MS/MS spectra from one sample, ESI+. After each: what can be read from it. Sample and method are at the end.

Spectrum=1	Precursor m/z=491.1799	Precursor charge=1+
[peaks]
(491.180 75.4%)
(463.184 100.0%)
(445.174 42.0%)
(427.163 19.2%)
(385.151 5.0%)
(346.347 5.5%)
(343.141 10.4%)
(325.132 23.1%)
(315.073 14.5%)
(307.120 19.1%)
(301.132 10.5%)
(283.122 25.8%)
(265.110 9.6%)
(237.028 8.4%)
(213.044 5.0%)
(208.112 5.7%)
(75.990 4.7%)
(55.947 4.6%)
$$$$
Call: Losses from the precursor: CO to 463.184, CH2O2 to 445.174, CH2O2 + H2O to 427.163. Candidate ion formulas, none certain: C27H27N2O7+ 0.32. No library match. Eluted at 3.8 min.

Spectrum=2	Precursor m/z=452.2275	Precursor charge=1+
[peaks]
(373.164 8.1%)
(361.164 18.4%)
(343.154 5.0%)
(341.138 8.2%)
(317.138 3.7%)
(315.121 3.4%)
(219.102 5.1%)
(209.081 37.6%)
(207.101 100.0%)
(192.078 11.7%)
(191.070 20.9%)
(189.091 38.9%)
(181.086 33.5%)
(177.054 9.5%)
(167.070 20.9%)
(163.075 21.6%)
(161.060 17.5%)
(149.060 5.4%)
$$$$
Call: Losses from the precursor: C3H9NO2 to 361.164. Ion C23H34NO8+, likely [M+NH4]+ of C23H30O8; structure open. Estimated probability 0.74. Eluted at 3.9 min.

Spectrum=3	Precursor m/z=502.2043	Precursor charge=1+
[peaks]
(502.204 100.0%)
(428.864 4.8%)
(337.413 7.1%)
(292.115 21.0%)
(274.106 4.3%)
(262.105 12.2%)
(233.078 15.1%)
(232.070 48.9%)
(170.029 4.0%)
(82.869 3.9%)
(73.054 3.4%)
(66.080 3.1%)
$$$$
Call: Ion C24H33NNaO9+, likely [M+Na]+ of C24H33NO9; structure open. Estimated probability 0.76. Eluted at 4.1 min.
Chance of each structure for C24H33NO9 [M+Na]+: COc1cc(C(NCCO)C(CO)Oc2c(OC)cc(C=CCO)cc2OC)cc(OC)c1O (in silico), p=0.20; none of these, p=0.80

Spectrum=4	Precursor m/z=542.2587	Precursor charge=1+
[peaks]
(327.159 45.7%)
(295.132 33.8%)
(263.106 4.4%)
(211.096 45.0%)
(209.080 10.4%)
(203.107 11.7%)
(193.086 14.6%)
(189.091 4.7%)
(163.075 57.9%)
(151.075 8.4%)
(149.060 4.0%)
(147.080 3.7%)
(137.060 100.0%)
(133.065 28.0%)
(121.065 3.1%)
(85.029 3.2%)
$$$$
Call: Tentatively Secoisolariciresinol monoglucoside, COc1cc(CC(CO)C(COC2OC(CO)C(O)C(O)C2O)Cc2ccc(O)c(OC)c2)ccc1O or a related isomer (C26H36O11, [M+NH4]+). Class: Lignan glycosides. Estimated probability 0.51. Eluted at 4.2 min.
Chance of each structure for C26H36O11 [M+NH4]+: Secoisolariciresinol monoglucoside, COc1cc(CC(CO)C(COC2OC(CO)C(O)C(O)C2O)Cc2ccc(O)c(OC)c2)ccc1O, p=0.32; COc1cc(CC(CO)C(CO)Cc2ccc(OC3OC(CO)C(O)C(O)C3O)c(OC)c2)ccc1O, p=0.04; none of these, p=0.64

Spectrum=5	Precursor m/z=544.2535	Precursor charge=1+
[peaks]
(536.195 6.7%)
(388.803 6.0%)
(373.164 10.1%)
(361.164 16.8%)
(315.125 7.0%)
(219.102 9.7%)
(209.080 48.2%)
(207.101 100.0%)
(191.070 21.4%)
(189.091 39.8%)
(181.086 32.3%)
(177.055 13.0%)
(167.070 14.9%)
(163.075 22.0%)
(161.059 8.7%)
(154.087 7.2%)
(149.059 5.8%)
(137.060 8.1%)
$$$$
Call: Small ions: 154.087 C8H12NO2+. Candidate ion formulas, none certain: C29H38NO9+ 0.66. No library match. Eluted at 4.3 min.

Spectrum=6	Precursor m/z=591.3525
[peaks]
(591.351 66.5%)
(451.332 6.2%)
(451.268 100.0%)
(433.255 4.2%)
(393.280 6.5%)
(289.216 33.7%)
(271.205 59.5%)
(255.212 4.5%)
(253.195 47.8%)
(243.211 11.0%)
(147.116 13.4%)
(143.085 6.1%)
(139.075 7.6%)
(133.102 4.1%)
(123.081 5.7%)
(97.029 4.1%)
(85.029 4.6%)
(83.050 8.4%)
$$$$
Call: Ion C33H51O9+, likely [M+H]+ of C33H50O9; structure open. Class: Steroids and steroid derivatives. Estimated probability 0.86. Eluted at 4.3 min.

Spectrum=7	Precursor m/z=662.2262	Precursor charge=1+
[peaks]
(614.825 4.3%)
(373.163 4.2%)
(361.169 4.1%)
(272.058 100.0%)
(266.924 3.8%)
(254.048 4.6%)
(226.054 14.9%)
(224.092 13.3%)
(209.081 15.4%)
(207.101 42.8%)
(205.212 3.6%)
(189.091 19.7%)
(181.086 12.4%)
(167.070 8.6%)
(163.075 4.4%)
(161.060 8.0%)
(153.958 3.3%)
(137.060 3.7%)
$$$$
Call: Candidate ion formulas, none certain: C32H40NO12S+ 0.59. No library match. Eluted at 4.3 min.

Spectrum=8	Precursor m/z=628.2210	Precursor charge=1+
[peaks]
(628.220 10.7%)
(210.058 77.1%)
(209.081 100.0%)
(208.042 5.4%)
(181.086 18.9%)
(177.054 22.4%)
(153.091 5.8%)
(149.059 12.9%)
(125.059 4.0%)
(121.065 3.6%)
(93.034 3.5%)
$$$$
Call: Candidate ion formulas, none certain: C32H38NO10S+ 0.50. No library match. Eluted at 4.3 min.

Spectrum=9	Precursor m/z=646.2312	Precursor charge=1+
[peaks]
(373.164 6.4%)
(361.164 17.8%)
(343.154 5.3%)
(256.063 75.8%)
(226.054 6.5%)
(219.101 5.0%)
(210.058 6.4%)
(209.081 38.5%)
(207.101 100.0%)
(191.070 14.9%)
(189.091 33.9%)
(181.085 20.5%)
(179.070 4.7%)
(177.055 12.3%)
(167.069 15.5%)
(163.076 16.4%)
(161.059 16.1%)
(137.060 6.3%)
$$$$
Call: Best ion formula, uncertain: C28H40NO16+. This scan alone may not settle the call. Estimated probability 0.55. Eluted at 4.4 min.

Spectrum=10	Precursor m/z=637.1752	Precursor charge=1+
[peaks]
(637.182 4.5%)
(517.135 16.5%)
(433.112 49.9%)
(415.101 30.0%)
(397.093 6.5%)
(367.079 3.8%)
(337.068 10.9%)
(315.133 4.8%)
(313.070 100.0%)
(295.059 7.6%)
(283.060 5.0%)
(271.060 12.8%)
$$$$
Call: Losses from the precursor: C12H20O10 to 313.070. Tentatively CC(=O)OCC1OC(OC2C(c3c(O)cc(O)c4c(=O)cc(-c5ccc(O)cc5)oc34)OC(CO)C(O)C2O)C(O)C(O)C1O or a related isomer (C29H32O16, [M+H]+). Estimated probability 0.52. Eluted at 4.4 min.
Chance of each structure for C29H32O16 [M+H]+: CC(=O)OCC1OC(OC2C(c3c(O)cc(O)c4c(=O)cc(-c5ccc(O)cc5)oc34)OC(CO)C(O)C2O)C(O)C(O)C1O, p=0.18; none of these, p=0.82

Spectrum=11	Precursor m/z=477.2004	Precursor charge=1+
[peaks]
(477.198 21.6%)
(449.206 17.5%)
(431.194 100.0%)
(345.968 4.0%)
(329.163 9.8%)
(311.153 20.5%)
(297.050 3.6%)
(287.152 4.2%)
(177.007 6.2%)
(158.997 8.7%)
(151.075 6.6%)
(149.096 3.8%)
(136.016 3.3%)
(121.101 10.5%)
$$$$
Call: Losses from the precursor: CO to 449.206, CH2O2 to 431.194. Small ions: 121.101 C9H13+. No confident formula. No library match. Eluted at 4.4 min.

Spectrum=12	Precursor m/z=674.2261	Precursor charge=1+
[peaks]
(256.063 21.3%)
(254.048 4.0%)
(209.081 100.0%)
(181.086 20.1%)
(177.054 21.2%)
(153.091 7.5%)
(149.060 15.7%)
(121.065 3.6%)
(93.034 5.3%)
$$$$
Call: Best ion formula, uncertain: C33H40NO12S+. Estimated probability 0.71. Eluted at 4.5 min.

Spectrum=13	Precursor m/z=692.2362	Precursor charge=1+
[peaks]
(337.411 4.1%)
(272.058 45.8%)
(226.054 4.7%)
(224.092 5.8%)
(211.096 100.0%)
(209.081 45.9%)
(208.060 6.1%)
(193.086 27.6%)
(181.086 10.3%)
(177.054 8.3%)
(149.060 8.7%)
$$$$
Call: Best ion formula, uncertain: C33H42NO13S+. This ion alone may not settle the call. Estimated probability 0.61. Eluted at 4.5 min.

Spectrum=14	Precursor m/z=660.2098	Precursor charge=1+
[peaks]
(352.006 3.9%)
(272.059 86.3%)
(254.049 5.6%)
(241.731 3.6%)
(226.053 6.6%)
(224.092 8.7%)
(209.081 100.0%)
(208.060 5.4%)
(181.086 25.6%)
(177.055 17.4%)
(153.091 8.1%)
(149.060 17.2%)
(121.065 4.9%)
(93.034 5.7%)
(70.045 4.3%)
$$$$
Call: Small ions: 93.034 C6H5O+. Candidate ion formulas, none certain: C32H38NO12S+ 0.30. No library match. Eluted at 4.5 min.

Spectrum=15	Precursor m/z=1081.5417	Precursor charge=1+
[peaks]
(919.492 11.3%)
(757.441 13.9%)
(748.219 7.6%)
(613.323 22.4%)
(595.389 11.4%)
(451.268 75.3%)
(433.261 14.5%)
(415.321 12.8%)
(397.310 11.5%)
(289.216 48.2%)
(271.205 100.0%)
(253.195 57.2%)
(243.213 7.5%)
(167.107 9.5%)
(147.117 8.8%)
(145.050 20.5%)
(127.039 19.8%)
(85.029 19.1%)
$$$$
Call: Losses from the precursor: C6H10O5 to 919.492. Ion C51H85O24+, likely [M+H]+ of C51H84O24; structure open. Class: Steroids and steroid derivatives. Estimated probability 0.83. Eluted at 4.5 min.

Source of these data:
Species: Cordyline fruticosa
Acquired on: Orbitrap Fusion
Material: flower
Setting: botanical garden, adult live plants
Dataset: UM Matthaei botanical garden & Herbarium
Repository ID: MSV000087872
